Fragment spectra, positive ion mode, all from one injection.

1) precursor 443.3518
177.1645 / 100% <C13H21+>
189.1640 / 28% <C14H21+>
203.1795 / 25% <C15H23+>
149.1335 / 14% <C11H17+>
178.1669 / 11%
95.0861 / 11% <C7H11+>
135.1164 / 9% <C10H15+>
147.1178 / 8% <C11H15+>
237.1085 / 8%
175.1500 / 7% <C13H19+>
ID: Likely formula C29H46O3 ([M+H]+, ion C29H47O3+). Likely class: Prenol lipids. Confidence 0.84. Elutes at 7.3 min.

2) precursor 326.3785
326.3784 / 100% <C22H48N+ precursor>
186.2230 / 22% <C12H28N+>
187.2267 / 3%
184.2077 / 2% <C12H26N+>
255.1231 / 2%
237.1124 / 1%
123.0439 / 1%
179.0670 / 1%
81.0703 / 1%
324.1417 / 1%
ID: Tentatively Didecyl-dimethylammonium, CCCCCCCCCC[N+](C)(C)CCCCCCCCCC or a related isomer (C22H48N, [M]+). Likely class: Organonitrogen compounds. A better scan would help confirm this. Confidence 0.53. Elutes at 7.4 min.
Chance of each structure for C22H48N [M]+: 0.53 Didecyl-dimethylammonium, CCCCCCCCCC[N+](C)(C)CCCCCCCCCC; 0.47 something else

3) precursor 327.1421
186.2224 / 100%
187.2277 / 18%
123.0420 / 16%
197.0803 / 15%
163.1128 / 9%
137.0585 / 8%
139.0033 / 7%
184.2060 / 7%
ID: Tentative composition C14H24NaO7+. This spectrum alone may not be enough to confirm it. Elutes at 7.5 min.

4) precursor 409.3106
409.3113 / 100% <C28H41O2+ precursor>
203.1439 / 15% <C14H19O+>
217.1586 / 10% <C15H21O+>
137.0967 / 4% <C9H13O+>
189.1267 / 4% <C13H17O+>
175.1127 / 3% <C12H15O+>
237.1086 / 3%
163.1480 / 2% <C12H19+>
218.1649 / 2%
161.1340 / 2% <C12H17+>
ID: Likely formula C28H40O2 ([M+H]+, ion C28H41O2+). A better scan would help confirm this. Confidence 0.89. Elutes at 7.6 min.
Chance of each structure for C28H40O2 [M+H]+: 0.22 CC1CC(=O)CC2(C)C1CCC1(C)C2CC=C2C3=C(CCC(C)(C)C3=O)CCC21C; 0.11 CC1(C)CC(=O)C2=C(C1)C1=CCC3C(C)(CCC4C(C)(C)C(=O)CCC43C)C1CC2; 0.67 something else

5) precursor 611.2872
611.2870 / 100% <C35H39N4O6+ precursor>
609.2729 / 47%
593.2761 / 27% <C35H37N4O5+>
533.2554 / 15% <C33H33N4O3+>
552.2726 / 12%
551.2653 / 12% <C33H35N4O4+>
550.2546 / 11%
594.2779 / 9%
561.2491 / 9% <C34H33N4O4+>
591.2610 / 6%
ID: Likely formula C35H38N4O6 ([M+H]+, ion C35H39N4O6+). Likely class: Tetrapyrroles and derivatives. Confidence 0.73. Elutes at 7.8 min.

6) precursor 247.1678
124.0878 / 100% <C6H10N3+>
148.0870 / 21% <C8H10N3+>
125.0898 / 11%
165.1127 / 9% <C8H13N4+>
107.0606 / 8% <C6H7N2+>
189.1194 / 5%
ID: Tentative composition C12H19N6+. Confidence 0.74. Elutes at 8.1 min.

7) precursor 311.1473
237.1112 / 100%
181.0825 / 79% <C8H14NaO3+>
251.1297 / 63% <C14H19O4+>
253.1431 / 57%
179.0683 / 54% <C8H12NaO3+>
123.0431 / 54%
309.1702 / 52%
95.0869 / 48% <C7H11+>
183.0626 / 47% <C7H12NaO4+>
97.0653 / 44% <C6H9O+>
ID: Tentative composition C14H24NaO6+. A better scan would help confirm this. Confidence 0.71. Elutes at 9.0 min.

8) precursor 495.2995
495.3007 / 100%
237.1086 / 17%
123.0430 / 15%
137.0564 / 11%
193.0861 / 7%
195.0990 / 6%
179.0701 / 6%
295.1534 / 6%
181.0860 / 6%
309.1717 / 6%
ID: Tentative composition C29H45NaO3P+. Another ion of the same compound would help confirm this. Elutes at 9.1 min.

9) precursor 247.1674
124.0874 / 100% <C6H10N3+>
148.0878 / 26% <C8H10N3+>
125.0906 / 10%
107.0617 / 6% <C6H7N2+>
165.1136 / 4% <C8H13N4+>
ID: Tentative composition C12H19N6+. Confidence 0.74. Elutes at 9.2 min.

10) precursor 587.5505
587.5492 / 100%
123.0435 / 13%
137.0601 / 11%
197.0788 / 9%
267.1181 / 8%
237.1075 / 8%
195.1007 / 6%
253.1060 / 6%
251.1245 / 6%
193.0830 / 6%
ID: Tentative composition C36H72N2NaO2+. Another ion of the same compound would help confirm this. Elutes at 9.2 min.

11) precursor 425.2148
237.1112 / 100%
123.0420 / 49%
179.0676 / 48% <C8H12NaO3+>
195.0999 / 32% <C9H16NaO3+>
295.1543 / 31%
223.0950 / 27%
193.0841 / 22% <C9H14NaO3+>
181.0831 / 18% <C8H14NaO3+>
179.1035 / 17% <C9H16NaO2+>
197.0812 / 17%
ID: Likely formula C20H34O8 ([M+Na]+, ion C20H34NaO8+). Confidence 0.89. Elutes at 9.4 min.

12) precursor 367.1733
237.1108 / 100%
179.0697 / 52%
123.0429 / 46%
121.0622 / 25% <C6H10NaO+>
195.1001 / 24%
183.0650 / 18%
181.0835 / 18% <C8H14NaO3+>
223.0923 / 17% <C10H16NaO4+>
163.0761 / 17% <C10H11O2+>
177.0906 / 17%
ID: Likely formula C17H28O7 ([M+Na]+, ion C17H28NaO7+). A better scan would help confirm this. Confidence 0.76. Elutes at 9.5 min.

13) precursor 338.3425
97.1025 / 100% <C7H13+>
135.1178 / 77% <C10H15+>
121.1023 / 76% <C9H13+>
83.0859 / 69% <C6H11+>
338.3425 / 68% <C22H44NO+ precursor>
100.0771 / 68% <C5H10NO+>
149.1337 / 63% <C11H17+>
95.0861 / 63% <C7H11+>
109.1018 / 58% <C8H13+>
107.0860 / 55% <C8H11+>
ID: Likely formula C22H43NO ([M+H]+, ion C22H44NO+). Likely class: Fatty Acyls. Confidence 0.96. Elutes at 9.6 min.

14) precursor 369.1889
237.1100 / 100%
179.0688 / 53% <C8H12NaO3+>
123.0419 / 48%
183.0643 / 36%
181.0853 / 28%
195.0999 / 27% <C9H16NaO3+>
209.0811 / 21% <C9H14NaO4+>
137.0576 / 19% <C6H10NaO2+>
177.0915 / 18% <C11H13O2+>
367.1719 / 16%
ID: Tentative composition C17H30NaO7+. Another ion of the same compound would help confirm this. Confidence 0.71. Elutes at 9.7 min.

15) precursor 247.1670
124.0878 / 100% <C6H10N3+>
148.0886 / 26% <C8H10N3+>
165.1140 / 13% <C8H13N4+>
125.0910 / 9%
107.0599 / 7% <C6H7N2+>
149.0903 / 6%
ID: Tentative composition C12H19N6+. Confidence 0.74. Elutes at 9.7 min.

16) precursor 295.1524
237.1100 / 100%
179.0688 / 99% <C8H12NaO3+>
195.0976 / 37%
235.0944 / 23% <C11H16NaO4+>
123.0418 / 21%
295.1523 / 19% <C14H24NaO5+ precursor>
293.1360 / 16%
238.1166 / 8%
293.1714 / 8%
165.0897 / 7% <C8H14NaO2+>
ID: Tentative composition C14H24NaO5+. Confidence 0.80. Elutes at 9.8 min.
Chance of each structure for C14H24O5 [M+Na]+: 0.16 1,2-bis[(4S)-2,2-dimethyl-1,3-dioxolan-4-yl]but-3-en-2-ol, C=CC(O)(CC1COC(C)(C)O1)C1COC(C)(C)O1; 0.84 something else

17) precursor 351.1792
293.1362 / 100%
235.0948 / 81% <C11H16NaO4+>
351.1786 / 65% <C17H28NaO6+ precursor>
349.1616 / 33%
193.0849 / 33%
237.1071 / 28%
349.1900 / 20%
181.0837 / 19% <C8H14NaO3+>
294.1403 / 19%
123.0408 / 18%
ID: Likely formula C17H28O6 ([M+Na]+, ion C17H28NaO6+). Confidence 0.83. Elutes at 9.9 min.

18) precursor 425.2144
237.1097 / 100%
123.0414 / 43%
195.0998 / 40% <C9H16NaO3+>
295.1552 / 30%
193.0840 / 29% <C9H14NaO3+>
179.0684 / 28% <C8H12NaO3+>
181.0835 / 28% <C8H14NaO3+>
223.0929 / 26% <C10H16NaO4+>
137.0582 / 22% <C6H10NaO2+>
253.1406 / 22% <C12H22NaO4+>
ID: Likely formula C20H34O8 ([M+Na]+, ion C20H34NaO8+). Confidence 0.89. Elutes at 9.9 min.

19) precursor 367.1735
237.1101 / 100%
179.0675 / 58% <C8H12NaO3+>
123.0422 / 48%
181.0840 / 30% <C8H14NaO3+>
183.0618 / 29% <C7H12NaO4+>
121.0631 / 24% <C6H10NaO+>
309.1670 / 22% <C15H26NaO5+>
307.1523 / 21% <C15H24NaO5+>
209.0796 / 21%
223.0958 / 20%
ID: Likely formula C17H28O7 ([M+Na]+, ion C17H28NaO7+). A better scan would help confirm this. Confidence 0.76. Elutes at 10.0 min.

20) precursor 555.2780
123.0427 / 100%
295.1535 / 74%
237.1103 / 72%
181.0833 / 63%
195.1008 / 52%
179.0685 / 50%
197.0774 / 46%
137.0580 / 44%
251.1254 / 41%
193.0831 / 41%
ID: Candidate ion formulas, none certain: C26H44NaO11+, score 0.14. Elutes at 10.3 min.

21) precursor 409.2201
237.1106 / 100%
409.2198 / 69% <C20H34NaO7+ precursor>
179.0689 / 56%
209.0787 / 47% <C9H14NaO4+>
177.0901 / 42%
195.0979 / 40% <C9H16NaO3+>
351.1784 / 34%
223.0947 / 34%
123.0419 / 32%
407.2017 / 30%
ID: Tentative composition C20H34NaO7+. A better scan would help confirm this. Confidence 0.75. Elutes at 10.3 min.

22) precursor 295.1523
237.1104 / 100%
179.0680 / 99% <C8H12NaO3+>
295.1519 / 17% <C14H24NaO5+ precursor>
123.0428 / 16%
195.0991 / 15% <C9H16NaO3+>
235.0936 / 12% <C11H16NaO4+>
235.1310 / 10% <C12H20NaO3+>
90.9780 / 9% <C3NaO2+>
181.0821 / 8% <C8H14NaO3+>
238.1145 / 6%
ID: Tentative composition C14H24NaO5+. Confidence 0.80. Elutes at 10.3 min.
Chance of each structure for C14H24O5 [M+Na]+: 0.16 1,2-bis[(4S)-2,2-dimethyl-1,3-dioxolan-4-yl]but-3-en-2-ol, C=CC(O)(CC1COC(C)(C)O1)C1COC(C)(C)O1; 0.84 something else

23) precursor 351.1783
293.1366 / 100%
235.0940 / 85% <C11H16NaO4+>
351.1776 / 49% <C17H28NaO6+ precursor>
237.1106 / 30%
223.0967 / 21%
179.0695 / 19%
123.0420 / 19%
294.1397 / 18%
349.1927 / 17%
193.0840 / 17% <C9H14NaO3+>
ID: Likely formula C17H28O6 ([M+Na]+, ion C17H28NaO6+). Confidence 0.84. Elutes at 10.4 min.

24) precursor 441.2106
237.1106 / 100%
123.0423 / 93%
251.1256 / 76% <C12H20NaO4+>
181.0844 / 56% <C8H14NaO3+>
179.0684 / 52% <C8H12NaO3+>
193.0833 / 43% <C9H14NaO3+>
209.0780 / 42% <C9H14NaO4+>
311.1477 / 40%
197.0791 / 39% <C8H14NaO4+>
295.1517 / 38% <C14H24NaO5+>
ID: Likely formula C20H34O9 ([M+Na]+, ion C20H34NaO9+). A better scan would help confirm this. Confidence 0.81. Elutes at 10.5 min.

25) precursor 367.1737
237.1095 / 100%
179.0686 / 57% <C8H12NaO3+>
123.0419 / 52%
367.1738 / 32% <C17H28NaO7+ precursor>
181.0836 / 32% <C8H14NaO3+>
209.0788 / 26% <C9H14NaO4+>
121.0629 / 25% <C6H10NaO+>
309.1688 / 25%
365.1913 / 25%
137.0573 / 24% <C6H10NaO2+>
ID: Likely formula C17H28O7 ([M+Na]+, ion C17H28NaO7+). A better scan would help confirm this. Confidence 0.79. Elutes at 10.5 min.

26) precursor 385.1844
255.1205 / 100% <C11H20NaO5+>
123.0425 / 65%
237.1099 / 57%
181.0836 / 48% <C8H14NaO3+>
179.0678 / 40% <C8H12NaO3+>
121.0613 / 36% <C6H10NaO+>
183.0640 / 33%
137.0562 / 30% <C6H10NaO2+>
197.0812 / 26%
383.2033 / 26%
ID: Tentative composition C17H30NaO8+. Confidence 0.60. Elutes at 10.5 min.

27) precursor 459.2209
123.0414 / 100%
137.0576 / 62% <C6H10NaO2+>
181.0842 / 50% <C8H14NaO3+>
255.1179 / 45%
269.1382 / 44%
197.0784 / 39% <C8H14NaO4+>
237.1092 / 31%
295.1505 / 27% <C14H24NaO5+>
183.0631 / 27% <C7H12NaO4+>
193.0843 / 24% <C9H14NaO3+>
ID: Tentative composition C20H36NaO10+. Another ion of the same compound would help confirm this. Confidence 0.78. Elutes at 10.6 min.

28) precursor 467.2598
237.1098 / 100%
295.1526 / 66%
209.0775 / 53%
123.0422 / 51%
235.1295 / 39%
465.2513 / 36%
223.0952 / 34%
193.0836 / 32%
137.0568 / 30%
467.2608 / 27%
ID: No annotation. Elutes at 10.6 min.

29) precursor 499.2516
237.1102 / 100%
123.0426 / 89%
195.0991 / 62% <C9H16NaO3+>
181.0843 / 55% <C8H14NaO3+>
235.1309 / 53% <C12H20NaO3+>
295.1524 / 50%
158.9647 / 46%
197.0781 / 44% <C8H14NaO4+>
499.2531 / 34% <C23H40NaO10+ precursor>
223.0951 / 34%
ID: Tentative composition C23H40NaO10+. A better scan would help confirm this. Confidence 0.73. Elutes at 10.8 min.

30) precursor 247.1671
124.0877 / 100% <C6H10N3+>
148.0868 / 28% <C8H10N3+>
125.0917 / 12%
165.1140 / 12% <C8H13N4+>
107.0605 / 5% <C6H7N2+>
ID: Tentative composition C12H19N6+. Confidence 0.74. Elutes at 10.8 min.

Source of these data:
Organism: Rhinoceros unicornis
Acquired on: maXis
Study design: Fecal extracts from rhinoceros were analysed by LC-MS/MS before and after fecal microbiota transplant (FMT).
Method: maXis C18 UHPLC positive
Extract: methanol
Material: feces
Data set: SD Zoo - Rhino FMT - Maxis
